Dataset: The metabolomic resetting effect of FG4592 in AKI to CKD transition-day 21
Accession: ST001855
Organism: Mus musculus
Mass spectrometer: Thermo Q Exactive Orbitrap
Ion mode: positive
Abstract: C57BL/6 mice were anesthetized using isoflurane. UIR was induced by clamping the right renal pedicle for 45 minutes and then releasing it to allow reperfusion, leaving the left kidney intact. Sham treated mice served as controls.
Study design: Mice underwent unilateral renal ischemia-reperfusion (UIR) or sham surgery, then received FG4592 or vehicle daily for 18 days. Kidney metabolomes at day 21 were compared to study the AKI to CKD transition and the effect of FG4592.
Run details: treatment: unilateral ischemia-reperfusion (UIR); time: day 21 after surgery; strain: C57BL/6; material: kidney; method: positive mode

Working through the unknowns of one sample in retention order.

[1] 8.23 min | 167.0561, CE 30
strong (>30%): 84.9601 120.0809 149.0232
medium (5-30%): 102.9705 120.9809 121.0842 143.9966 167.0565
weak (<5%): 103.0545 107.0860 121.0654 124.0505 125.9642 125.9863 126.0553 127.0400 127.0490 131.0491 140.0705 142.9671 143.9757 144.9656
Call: Best ion formula, uncertain: C6H7N4O2+. This spectrum alone may not be enough to confirm it. Much of the strong signal is not assigned to this ion. The spectrum may be mixed.

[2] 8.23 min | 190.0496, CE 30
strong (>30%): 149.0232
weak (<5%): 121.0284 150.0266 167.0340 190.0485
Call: Best ion formula, uncertain: C10H8NO3+. (p = 0.57).
Peaks:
  190.0485: C10H8NO3+ (precursor)
  149.0232: C8H5O3+ (C2H3N lost)

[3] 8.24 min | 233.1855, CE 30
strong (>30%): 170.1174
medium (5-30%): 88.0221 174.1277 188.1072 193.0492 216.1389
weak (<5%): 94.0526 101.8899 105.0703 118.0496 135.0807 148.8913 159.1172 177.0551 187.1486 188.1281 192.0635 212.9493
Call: Best ion formula, uncertain: C11H25N2O3+. This spectrum alone may not be enough to confirm it. (p = 0.81).
Ranked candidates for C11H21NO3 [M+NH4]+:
  0.06 CN(C)C(=O)CCCCCCCC(=O)O (in silico)
  0.04 ethyl 9-amino-9-oxononanoate, CCOC(=O)CCCCCCCC(N)=O
  0.90 something else
Peaks:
  188.1281: C9H18NO3+ (C2H7N lost)
  170.1174: C9H16NO2+ (C2H9NO lost)
  105.0703: C8H9+
